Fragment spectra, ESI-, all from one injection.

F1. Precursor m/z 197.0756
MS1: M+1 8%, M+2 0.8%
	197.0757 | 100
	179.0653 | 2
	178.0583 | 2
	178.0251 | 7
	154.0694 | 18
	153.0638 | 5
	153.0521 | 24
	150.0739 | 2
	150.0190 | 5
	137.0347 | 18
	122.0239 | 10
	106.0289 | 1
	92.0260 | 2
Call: Precursor loses H2O to 179.0653, HNCO to 154.0694. Elutes at 5.8 min.

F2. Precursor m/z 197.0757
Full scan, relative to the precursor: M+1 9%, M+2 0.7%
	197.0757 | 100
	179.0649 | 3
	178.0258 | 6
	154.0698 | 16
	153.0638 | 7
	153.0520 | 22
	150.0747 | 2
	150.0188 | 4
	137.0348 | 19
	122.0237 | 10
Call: Precursor loses H2O to 179.0649, HNCO to 154.0698. Elutes at 4.0 min.

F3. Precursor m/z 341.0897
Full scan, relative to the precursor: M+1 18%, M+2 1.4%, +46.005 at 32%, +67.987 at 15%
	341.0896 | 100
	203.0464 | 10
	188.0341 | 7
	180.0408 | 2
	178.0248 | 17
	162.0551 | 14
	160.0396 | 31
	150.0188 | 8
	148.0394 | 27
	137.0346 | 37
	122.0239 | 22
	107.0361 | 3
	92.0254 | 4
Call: Ion formula probably C16H13N4O5-. Elutes at 5.9 min.
Peaks:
92.0254 C4H2N3-
107.0361 C4H3N4-
122.0239 C6H4NO2-
137.0346 C6H5N2O2-
148.0394 C8H6NO2- (C8H7N3O3 lost)
150.0188 C7H4NO3- (C9H9N3O2 lost)
160.0396 C9H6NO2- (C7H7N3O3 lost)
162.0551 C9H8NO2- (C7H5N3O3 lost)
178.0248 C7H4N3O3- (C9H9NO2 lost)
180.0408 C7H6N3O3- (C9H7NO2 lost)
188.0341 C10H6NO3- (C6H7N3O2 lost)
203.0464 C10H7N2O3- (C6H6N2O2 lost)
341.0896 precursor

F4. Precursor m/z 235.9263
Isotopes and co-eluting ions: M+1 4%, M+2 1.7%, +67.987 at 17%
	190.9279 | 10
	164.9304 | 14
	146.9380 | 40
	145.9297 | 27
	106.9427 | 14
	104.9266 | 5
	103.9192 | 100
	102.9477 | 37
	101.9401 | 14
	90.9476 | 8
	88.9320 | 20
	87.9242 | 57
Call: Reads as inorganic or metal-containing ion. Elutes at 4.7 min.

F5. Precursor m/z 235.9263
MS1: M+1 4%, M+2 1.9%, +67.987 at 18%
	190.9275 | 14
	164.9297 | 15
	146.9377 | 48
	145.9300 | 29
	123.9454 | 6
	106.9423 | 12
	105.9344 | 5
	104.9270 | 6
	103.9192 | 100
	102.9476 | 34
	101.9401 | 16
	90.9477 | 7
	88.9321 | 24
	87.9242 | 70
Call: Reads as inorganic or metal-containing ion. Elutes at 4.2 min.

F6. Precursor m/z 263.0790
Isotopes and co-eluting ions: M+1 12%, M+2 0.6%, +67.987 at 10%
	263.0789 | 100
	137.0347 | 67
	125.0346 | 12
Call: C11H11N4O4-; most likely C11H12N4O4 as [M-H]-. No structure assigned. Elutes at 5.1 min.
Peaks:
125.0346 C5H5N2O2- (C6H6N2O2 lost)
137.0347 C6H5N2O2- (C5H6N2O2 lost)
263.0789 precursor
Structure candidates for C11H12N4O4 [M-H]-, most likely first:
N'-(4-nitrophenyl)-5-oxopyrrolidine-2-carbohydrazide, O=C1CCC(C(=O)NNc2ccc([N+](=O)[O-])cc2)N1: 38%
something else: 62%

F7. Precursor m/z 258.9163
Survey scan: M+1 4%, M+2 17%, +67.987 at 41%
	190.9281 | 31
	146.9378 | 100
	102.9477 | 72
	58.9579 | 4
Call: Reads as inorganic or metal-containing ion. Elutes at 4.0 min.

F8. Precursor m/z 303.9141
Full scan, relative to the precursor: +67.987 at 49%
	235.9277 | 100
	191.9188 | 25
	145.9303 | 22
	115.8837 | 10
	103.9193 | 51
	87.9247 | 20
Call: Reads as inorganic or metal-containing ion. Elutes at 4.1 min.

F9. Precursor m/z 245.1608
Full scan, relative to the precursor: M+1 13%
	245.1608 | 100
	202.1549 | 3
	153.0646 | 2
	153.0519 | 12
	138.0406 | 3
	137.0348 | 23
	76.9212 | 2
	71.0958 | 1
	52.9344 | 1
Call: Precursor loses HNCO to 202.1549. Elutes at 4.0 min.

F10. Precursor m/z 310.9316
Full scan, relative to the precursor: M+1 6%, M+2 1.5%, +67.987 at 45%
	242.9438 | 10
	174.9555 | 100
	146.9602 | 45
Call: Reads as inorganic or metal-containing ion. Elutes at 5.9 min.

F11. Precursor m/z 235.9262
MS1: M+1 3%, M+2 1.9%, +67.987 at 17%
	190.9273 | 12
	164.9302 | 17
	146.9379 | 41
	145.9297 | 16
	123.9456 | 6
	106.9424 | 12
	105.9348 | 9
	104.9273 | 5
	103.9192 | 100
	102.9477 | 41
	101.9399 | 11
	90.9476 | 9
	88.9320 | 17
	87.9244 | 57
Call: Reads as inorganic or metal-containing ion. Elutes at 6.3 min.

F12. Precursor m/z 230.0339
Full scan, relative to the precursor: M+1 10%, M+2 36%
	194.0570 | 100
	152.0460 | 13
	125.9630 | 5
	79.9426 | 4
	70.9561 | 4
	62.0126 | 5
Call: C8H9ClN3O3-; most likely C8H9N3O3 as [M+Cl]-. No structure assigned. A better scan would help confirm this. Elutes at 5.7 min.
Peaks:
152.0460 C6H6N3O2- (C2H3ClO lost)
194.0570 C8H8N3O3- (HCl lost)
Structure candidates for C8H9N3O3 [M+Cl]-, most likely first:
N'-(4-nitrophenyl)acetohydrazide, CC(=O)NNc1ccc([N+](=O)[O-])cc1: 48%
something else: 52%

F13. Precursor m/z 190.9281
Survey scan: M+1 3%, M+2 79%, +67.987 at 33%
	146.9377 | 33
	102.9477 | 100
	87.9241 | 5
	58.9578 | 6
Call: Reads as inorganic or metal-containing ion. Elutes at 4.4 min.

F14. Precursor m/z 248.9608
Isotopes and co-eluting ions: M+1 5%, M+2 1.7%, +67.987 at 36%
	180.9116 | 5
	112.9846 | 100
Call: Reads as inorganic or metal-containing ion. A better scan would help confirm this. Elutes at 5.8 min.

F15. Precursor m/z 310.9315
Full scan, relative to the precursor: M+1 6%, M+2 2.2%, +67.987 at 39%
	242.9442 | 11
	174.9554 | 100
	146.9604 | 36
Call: Reads as inorganic or metal-containing ion. Elutes at 5.5 min.

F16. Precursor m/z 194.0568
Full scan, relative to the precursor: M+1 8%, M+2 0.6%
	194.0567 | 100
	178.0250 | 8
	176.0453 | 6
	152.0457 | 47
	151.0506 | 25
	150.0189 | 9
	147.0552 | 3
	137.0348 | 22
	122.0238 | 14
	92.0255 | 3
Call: [M-H]- of C8H9N3O3; a weak lead is N'-(4-nitrophenyl)acetohydrazide, CC(=O)NNc1ccc([N+](=O)[O-])cc1 or something close to it. Elutes at 5.8 min.
Peaks:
92.0255 C4H2N3- (C4H6O3 lost)
122.0238 C6H4NO2- (C2H4N2O lost)
137.0348 C6H5N2O2- (C2H3NO lost)
150.0189 C7H4NO3- (CH4N2 lost)
151.0506 C7H7N2O2- (HNCO lost)
152.0457 C6H6N3O2- (C2H2O lost)
176.0453 C8H6N3O2- (H2O lost)
178.0250 C7H4N3O3- (CH4 lost)
194.0567 precursor
Structure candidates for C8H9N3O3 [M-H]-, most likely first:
N'-(4-nitrophenyl)acetohydrazide, CC(=O)NNc1ccc([N+](=O)[O-])cc1: 33%
something else: 67%

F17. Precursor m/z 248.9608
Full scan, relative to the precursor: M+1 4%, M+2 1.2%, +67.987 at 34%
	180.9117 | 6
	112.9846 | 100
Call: Reads as salt cluster ion (C4H4O8Na3-). A better scan would help confirm this. Elutes at 5.3 min.

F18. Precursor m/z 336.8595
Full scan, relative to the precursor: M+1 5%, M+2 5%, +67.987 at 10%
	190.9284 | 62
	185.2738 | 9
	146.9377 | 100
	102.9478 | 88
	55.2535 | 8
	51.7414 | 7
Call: Reads as inorganic or metal-containing ion. Elutes at 4.0 min.

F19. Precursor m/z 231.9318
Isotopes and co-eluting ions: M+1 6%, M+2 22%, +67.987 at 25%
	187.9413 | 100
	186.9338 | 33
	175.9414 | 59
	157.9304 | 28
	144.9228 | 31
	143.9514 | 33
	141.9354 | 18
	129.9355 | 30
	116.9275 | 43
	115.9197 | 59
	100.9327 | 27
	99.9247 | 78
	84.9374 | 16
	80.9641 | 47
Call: Reads as inorganic or metal-containing ion. Elutes at 4.1 min.

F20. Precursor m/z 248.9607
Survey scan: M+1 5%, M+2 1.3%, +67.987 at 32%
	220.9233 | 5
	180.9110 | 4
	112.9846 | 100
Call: Reads as salt cluster ion (C4H4O8Na3-). A better scan would help confirm this. Elutes at 4.3 min.

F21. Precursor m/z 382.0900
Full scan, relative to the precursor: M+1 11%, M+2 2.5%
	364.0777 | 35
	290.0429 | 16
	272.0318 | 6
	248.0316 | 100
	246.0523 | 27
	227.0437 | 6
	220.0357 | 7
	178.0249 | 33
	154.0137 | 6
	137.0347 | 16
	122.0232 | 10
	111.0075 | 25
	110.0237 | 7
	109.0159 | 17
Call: Precursor loses H2O to 364.0777. Elutes at 5.8 min.

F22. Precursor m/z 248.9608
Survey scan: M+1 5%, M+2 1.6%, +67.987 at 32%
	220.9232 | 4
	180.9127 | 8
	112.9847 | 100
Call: Reads as inorganic or metal-containing ion. Elutes at 4.6 min.

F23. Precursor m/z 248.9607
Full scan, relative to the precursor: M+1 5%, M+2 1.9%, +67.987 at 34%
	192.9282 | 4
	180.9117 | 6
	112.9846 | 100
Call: Reads as salt cluster ion (C4H4O8Na3-). A better scan would help confirm this. Elutes at 5.0 min.

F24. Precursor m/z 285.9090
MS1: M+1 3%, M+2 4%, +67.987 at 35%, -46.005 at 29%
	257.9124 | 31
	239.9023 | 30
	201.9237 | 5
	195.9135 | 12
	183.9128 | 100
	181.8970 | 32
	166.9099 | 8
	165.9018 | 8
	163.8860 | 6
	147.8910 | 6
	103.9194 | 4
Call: Reads as inorganic or metal-containing ion. Elutes at 4.1 min.

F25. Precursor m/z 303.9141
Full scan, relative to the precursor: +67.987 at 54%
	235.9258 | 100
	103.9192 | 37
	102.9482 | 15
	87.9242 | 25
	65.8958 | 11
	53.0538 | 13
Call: Reads as inorganic or metal-containing ion. Elutes at 5.1 min.

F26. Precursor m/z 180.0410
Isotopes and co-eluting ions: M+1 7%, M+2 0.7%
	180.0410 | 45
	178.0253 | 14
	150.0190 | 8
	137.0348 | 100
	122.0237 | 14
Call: C7H6N3O3-; most likely C7H7N3O3 as [M-H]-. No structure assigned. Class: Benzene and substituted derivatives. Elutes at 5.6 min.
Peaks:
122.0237 C6H4NO2- (CH2N2O lost)
137.0348 C6H5N2O2- (HNCO lost)
180.0410 precursor
Structure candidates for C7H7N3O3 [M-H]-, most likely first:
N-(4-nitroanilino)formamide, O=CNNc1ccc([N+](=O)[O-])cc1: 23%
2-hydrazinyl-5-nitrobenzaldehyde, NNc1ccc([N+](=O)[O-])cc1C=O: 5%
something else: 72%

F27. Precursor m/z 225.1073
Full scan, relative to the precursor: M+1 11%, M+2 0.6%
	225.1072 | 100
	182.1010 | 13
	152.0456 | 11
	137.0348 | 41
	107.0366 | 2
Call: Precursor loses HNCO to 182.1010. Elutes at 4.0 min.

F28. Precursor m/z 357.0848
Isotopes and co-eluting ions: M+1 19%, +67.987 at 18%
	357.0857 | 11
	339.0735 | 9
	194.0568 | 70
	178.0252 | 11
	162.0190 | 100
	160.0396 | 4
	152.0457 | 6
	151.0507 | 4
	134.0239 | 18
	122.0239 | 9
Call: No annotation. Elutes at 5.0 min.

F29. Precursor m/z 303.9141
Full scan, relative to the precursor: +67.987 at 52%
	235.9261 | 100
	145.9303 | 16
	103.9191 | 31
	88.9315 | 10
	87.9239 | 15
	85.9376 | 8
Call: Reads as inorganic or metal-containing ion. Elutes at 4.6 min.

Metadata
Species: Homo sapiens
MS platform: Thermo Q Exactive HF hybrid Orbitrap
Preparation in this study: Stool homogenized in methanol with deuterated SCFA internal standards, derivatized, reversed-phase C18 (BEH, 1.7 um) LC, Q Exactive HF negative mode targeted PRM, quantified against a null-matrix standard curve.
Sample: time: infancy; material: stool; clinical group: no peanut allergy; method: reversed phase C18, negative mode, targeted PRM, derivatized SCFA; treatment: control_infant
Dataset: Stool short chain fatty acid (SCFA) levels in peanut allergy
Accession: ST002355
